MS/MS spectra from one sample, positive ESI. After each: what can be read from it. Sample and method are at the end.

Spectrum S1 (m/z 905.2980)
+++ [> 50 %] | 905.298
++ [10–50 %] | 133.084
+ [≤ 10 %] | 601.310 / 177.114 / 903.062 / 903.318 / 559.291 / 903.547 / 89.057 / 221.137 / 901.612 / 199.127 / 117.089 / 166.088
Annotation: Formula: undetermined. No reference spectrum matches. Elutes at 321 s.

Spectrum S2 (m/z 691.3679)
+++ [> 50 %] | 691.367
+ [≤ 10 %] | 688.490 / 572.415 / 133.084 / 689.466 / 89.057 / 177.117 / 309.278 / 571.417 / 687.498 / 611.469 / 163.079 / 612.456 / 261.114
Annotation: Formula: undetermined. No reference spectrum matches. Elutes at 328 s.

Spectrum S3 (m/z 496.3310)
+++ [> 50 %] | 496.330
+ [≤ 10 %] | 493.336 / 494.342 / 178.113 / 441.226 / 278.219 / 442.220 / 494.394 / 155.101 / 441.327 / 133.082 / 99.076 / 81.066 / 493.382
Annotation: Best ion formula, uncertain: C27H46NO7+. This spectrum alone may not be enough to confirm it. Elutes at 334 s.

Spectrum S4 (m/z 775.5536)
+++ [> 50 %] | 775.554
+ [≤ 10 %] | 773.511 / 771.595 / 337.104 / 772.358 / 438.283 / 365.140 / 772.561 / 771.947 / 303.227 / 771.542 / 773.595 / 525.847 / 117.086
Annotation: Best ion formula, uncertain: C45H77NO7P+. The selected precursor is its M+1 isotope peak. Elutes at 341 s.

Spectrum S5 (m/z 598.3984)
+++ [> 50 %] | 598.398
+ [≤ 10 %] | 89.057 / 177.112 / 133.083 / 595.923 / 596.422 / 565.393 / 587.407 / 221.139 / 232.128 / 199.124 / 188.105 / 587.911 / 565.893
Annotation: Formula: undetermined. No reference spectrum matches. Elutes at 354 s.

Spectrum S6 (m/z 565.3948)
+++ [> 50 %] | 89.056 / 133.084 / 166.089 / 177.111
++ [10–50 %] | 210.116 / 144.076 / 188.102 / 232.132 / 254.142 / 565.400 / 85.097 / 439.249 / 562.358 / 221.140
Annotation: Formula: undetermined. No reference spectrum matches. Elutes at 354 s.

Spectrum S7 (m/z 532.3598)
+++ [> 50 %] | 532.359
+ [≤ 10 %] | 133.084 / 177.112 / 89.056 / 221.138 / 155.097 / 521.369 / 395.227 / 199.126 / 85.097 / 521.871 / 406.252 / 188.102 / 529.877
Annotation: Formula: undetermined. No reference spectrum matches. Elutes at 355 s.

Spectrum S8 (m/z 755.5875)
+++ [> 50 %] | 755.588 [precursor] / 133.084 [C6H13O3+]
++ [10–50 %] | 177.112 [C8H17O4+] / 89.056 / 341.343 [C22H45O2+] / 221.137 [C10H21O5+] / 385.369 [C24H49O3+] / 503.306 [C22H47O12+] / 265.164 [C12H25O6+]
+ [≤ 10 %] | 117.088 / 309.192 [C14H29O7+] / 253.288 [C18H37+] / 342.345 / 353.215 [C16H33O8+]
Annotation: Tentatively CCCCCCCCCCCCCCCCCCOCCOCCOCCOCCOCCOCCOCCOCCOCCOCCOCCO or a related isomer (C40H82O12, [M+H]+). Class: Organooxygen compounds. Elutes at 361 s.
Structure candidates for C40H82O12 [M+H]+, most likely first: CCCCCCCCCCCCCCCCCCOCCOCCOCCOCCOCCOCCOCCOCCOCCOCCOCCO, p=38%; none of these, p=62%

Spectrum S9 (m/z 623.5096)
+++ [> 50 %] | 623.510 [precursor] / 133.084 / 89.056
++ [10–50 %] | 177.111 / 540.006 / 371.228 [C16H35O9+] / 341.342 [C22H45O2+] / 221.138 / 385.368 [C24H49O3+]
+ [≤ 10 %] | 558.015 / 477.990 / 253.287 [C18H37+] / 393.973 / 117.088
Annotation: Likely formula C34H70O9 ([M+H]+, ion C34H71O9+). Class: Organooxygen compounds. Elutes at 363 s.
Structure candidates for C34H70O9 [M+H]+, most likely first: CCCCCCCCCCCCCCCCCCOCCOCCOCCOCCOCCOCCOCCOCCO, p=39%; none of these, p=61%

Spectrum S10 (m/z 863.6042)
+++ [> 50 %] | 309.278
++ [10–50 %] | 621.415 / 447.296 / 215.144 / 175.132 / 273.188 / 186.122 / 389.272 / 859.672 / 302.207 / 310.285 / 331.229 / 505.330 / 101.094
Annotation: Formula: undetermined. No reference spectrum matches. Elutes at 393 s.

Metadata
Species: Homo sapiens
Mass spectrometer: maXis
Material: skin
Clinical group: healthy
Dataset: DrugMetabolism
Keywords: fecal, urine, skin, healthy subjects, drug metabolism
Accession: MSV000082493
